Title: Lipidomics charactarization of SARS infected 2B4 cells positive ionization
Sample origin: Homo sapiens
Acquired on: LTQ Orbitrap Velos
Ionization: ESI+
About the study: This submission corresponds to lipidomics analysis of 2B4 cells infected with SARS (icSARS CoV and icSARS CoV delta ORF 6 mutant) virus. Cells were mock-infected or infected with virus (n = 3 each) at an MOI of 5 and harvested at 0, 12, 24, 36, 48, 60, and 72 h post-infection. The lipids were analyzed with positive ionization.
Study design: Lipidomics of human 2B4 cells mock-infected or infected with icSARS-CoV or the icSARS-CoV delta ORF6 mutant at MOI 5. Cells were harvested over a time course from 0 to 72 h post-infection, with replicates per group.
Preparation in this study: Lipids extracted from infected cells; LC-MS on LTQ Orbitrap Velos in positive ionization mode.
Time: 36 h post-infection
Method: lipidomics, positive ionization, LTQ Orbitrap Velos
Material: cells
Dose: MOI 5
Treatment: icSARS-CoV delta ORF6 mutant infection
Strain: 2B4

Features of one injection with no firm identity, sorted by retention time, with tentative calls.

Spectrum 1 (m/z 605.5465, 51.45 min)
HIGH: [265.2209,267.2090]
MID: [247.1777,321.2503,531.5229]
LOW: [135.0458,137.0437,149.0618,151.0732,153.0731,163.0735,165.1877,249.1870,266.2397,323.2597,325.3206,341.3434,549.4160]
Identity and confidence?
Ion formula C39H73O4+; adduct and structure open. This scan alone may not settle the call.

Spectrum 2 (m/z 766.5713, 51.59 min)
HIGH: [406.2921 [C24H40NO4+],625.5649 [C39H78O3P+ (C5H3NO4 lost)]]
MID: [184.0169,361.2451 [C19H38O4P+],748.6093]
LOW: [378.2596 [C22H36NO4+],389.2975,392.2659,406.9137,707.5180]
Annotation?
Ion formula probably C44H81NO7P+. This scan alone may not settle the call. (p = 0.75)

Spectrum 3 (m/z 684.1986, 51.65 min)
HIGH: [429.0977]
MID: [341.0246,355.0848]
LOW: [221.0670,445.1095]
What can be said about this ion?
Likely siloxane background ion. This scan alone may not settle the call. (p = 0.93)

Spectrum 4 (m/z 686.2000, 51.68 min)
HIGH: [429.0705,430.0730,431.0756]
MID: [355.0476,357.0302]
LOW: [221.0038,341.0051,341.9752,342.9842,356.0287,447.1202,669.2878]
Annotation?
Likely siloxane background ion. This scan alone may not settle the call. (p = 0.93)

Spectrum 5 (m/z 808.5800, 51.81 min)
HIGH: [184.0004,749.5416 [C44H78O7P+ (C2H5NO lost)]]
MID: [625.5256,667.5941]
LOW: [184.8763,390.3480,391.2506,418.2928,419.3043,623.5877,628.7205,639.6041 [C44H79O2+ (C2H4NO6P lost)],653.6277,748.6306,790.7542]
What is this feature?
A weak lead: PC 38:5, C46H82NO8P, [M+H]+. This scan alone may not settle the call. (p = 0.66)

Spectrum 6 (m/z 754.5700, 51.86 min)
HIGH: [363.2791,392.2930]
MID: [393.2922,613.5659,736.6058]
LOW: [362.2922,364.2404,391.3668,394.2933 [C23H40NO4+],695.4803]
Best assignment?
Ion formula probably C43H81NO7P+. (p = 0.50)

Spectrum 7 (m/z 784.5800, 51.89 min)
HIGH: [184.0405,724.5702,725.5427 [C42H78O7P+ (C2H5NO lost)]]
MID: [643.6218]
LOW: [185.0298,599.6058,600.5439,601.5558 [C40H73O3+ (C4H10NO5P lost)],622.6560,629.6733,723.5760]
Identity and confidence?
Ion formula probably C44H83NO8P+. (p = 0.65)

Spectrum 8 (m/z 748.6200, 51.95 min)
HIGH: [184.0350 [C4H11NO5P+],364.2662,607.5781]
MID: [185.0290,385.2652,606.6271,730.5541]
LOW: [186.0053,390.2739,605.5999,608.2891]
Which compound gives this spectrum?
Ion formula probably C42H87NO7P+. Class: Glycerophospholipids. This scan alone may not settle the call. (p = 0.76)

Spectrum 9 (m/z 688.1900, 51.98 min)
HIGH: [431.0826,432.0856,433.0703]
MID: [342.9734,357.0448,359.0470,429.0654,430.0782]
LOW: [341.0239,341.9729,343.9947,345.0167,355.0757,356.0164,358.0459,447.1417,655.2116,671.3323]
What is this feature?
Candidate ion formulas, none certain: C32H34NO16+ 0.08.

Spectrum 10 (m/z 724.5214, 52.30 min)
HIGH: [361.2911,364.2563 [C18H39NO4P+]]
MID: [706.5667]
LOW: [600.5637,681.5355]
Which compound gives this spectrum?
Ion formula probably C41H75NO7P+. (p = 0.60)

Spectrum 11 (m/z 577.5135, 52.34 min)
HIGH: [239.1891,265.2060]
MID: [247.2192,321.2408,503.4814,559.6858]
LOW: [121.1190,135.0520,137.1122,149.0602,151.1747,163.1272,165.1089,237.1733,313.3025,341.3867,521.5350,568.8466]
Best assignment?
Ion formula probably C37H69O4+. This scan alone may not settle the call.

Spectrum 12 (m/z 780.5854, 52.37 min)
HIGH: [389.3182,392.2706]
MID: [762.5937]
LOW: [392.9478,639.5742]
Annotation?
A weak lead: PE O-40:5, C45H82NO7P, [M+H]+. (p = 0.55)

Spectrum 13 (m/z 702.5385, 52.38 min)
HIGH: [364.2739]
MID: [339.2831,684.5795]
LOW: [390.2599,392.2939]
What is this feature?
C39H77NO7P+; most likely C39H76NO7P as [M+H]+. No structure assigned. Class: Glycerophospholipids. (p = 0.87)

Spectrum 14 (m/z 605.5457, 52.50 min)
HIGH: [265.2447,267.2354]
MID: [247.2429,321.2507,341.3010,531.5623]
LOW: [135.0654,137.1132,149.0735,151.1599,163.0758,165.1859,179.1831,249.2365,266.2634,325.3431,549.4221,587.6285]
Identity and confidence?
Ion formula probably C39H73O4+.

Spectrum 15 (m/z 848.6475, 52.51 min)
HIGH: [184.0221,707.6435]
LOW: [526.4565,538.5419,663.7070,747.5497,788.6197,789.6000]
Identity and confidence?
Ion formula probably C50H91NO7P+. Some main peaks are unassigned, so the spectrum may be mixed.

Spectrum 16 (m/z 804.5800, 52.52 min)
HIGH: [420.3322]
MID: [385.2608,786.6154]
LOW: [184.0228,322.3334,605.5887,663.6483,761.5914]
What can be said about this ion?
Ion formula probably C47H83NO7P+. This scan alone may not settle the call.

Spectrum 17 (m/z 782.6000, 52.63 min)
HIGH: [184.0318,390.3206,392.3004,393.2993 [C24H41O4+],394.3046,641.6382,723.5253 [C42H76O7P+ (C3H9N lost)]]
MID: [389.3209,391.3207 [C25H43O3+],599.5397 [C40H71O3+ (C5H14NO4P lost)],764.6420]
LOW: [295.3157,627.5948,763.6332]
What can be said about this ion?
Ion formula probably C45H85NO7P+. This scan alone may not settle the call. (p = 0.66)

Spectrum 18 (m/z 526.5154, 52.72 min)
HIGH: [270.2440 [C16H32NO2+],283.2266 [C17H31O3+]]
MID: [255.1917 [C15H27O3+],271.2441,284.2246,298.2775]
LOW: [244.2198,288.2528,385.2576,508.4312,509.4517]
Which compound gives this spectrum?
Ion formula C33H68NO3+; adduct and structure open. This scan alone may not settle the call. (p = 0.96)

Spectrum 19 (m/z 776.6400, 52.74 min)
HIGH: [184.0478,385.2695,392.2881]
MID: [185.0338 [C8H10O3P+],390.2676,733.5887,758.6115]
LOW: [186.0468,387.2852 [C25H39O3+],591.5919,635.5669 [C37H80O5P+ (C7H11NO2 lost)]]
Which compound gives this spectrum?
A weak lead: PC O-36:0, C44H90NO7P, [M+H]+. This scan alone may not settle the call. (p = 0.50)

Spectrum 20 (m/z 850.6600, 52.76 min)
HIGH: [184.0128]
MID: [184.9601,651.6525,709.6649]
LOW: [185.9824,551.5800,577.5565 [C38H73O3+],667.6464,719.6053,791.6704,832.7817]
What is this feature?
A weak lead: PC 42:3, C50H94NO8P, [M+H-H2O]+. This scan alone may not settle the call. (p = 0.64)

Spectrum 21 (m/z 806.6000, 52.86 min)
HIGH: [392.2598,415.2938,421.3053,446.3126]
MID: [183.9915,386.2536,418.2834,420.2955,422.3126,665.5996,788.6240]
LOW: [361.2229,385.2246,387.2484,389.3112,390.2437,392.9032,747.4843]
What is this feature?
Ion formula probably C47H85NO7P+. This scan alone may not settle the call. (p = 0.72)

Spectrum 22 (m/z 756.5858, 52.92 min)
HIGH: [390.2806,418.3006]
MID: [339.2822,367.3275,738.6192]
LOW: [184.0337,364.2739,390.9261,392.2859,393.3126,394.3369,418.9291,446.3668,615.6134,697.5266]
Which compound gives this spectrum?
Ion formula probably C43H83NO7P+. This scan alone may not settle the call.

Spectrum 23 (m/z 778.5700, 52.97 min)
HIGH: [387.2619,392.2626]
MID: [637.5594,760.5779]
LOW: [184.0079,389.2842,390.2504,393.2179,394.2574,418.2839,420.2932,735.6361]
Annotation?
Ion formula probably C45H81NO7P+. This scan alone may not settle the call.

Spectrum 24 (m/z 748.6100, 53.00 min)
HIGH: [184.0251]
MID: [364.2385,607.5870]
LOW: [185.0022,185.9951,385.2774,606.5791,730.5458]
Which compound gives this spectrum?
Ion formula probably C42H87NO7P+. This scan alone may not settle the call.

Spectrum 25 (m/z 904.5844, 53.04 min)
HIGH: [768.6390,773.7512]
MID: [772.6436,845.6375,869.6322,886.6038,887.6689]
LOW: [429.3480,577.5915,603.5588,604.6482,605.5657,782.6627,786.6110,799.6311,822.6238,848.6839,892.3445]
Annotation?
Ion formula probably C47H87NO13P+. This scan alone may not settle the call. Some main peaks are unassigned, so the spectrum may be mixed.
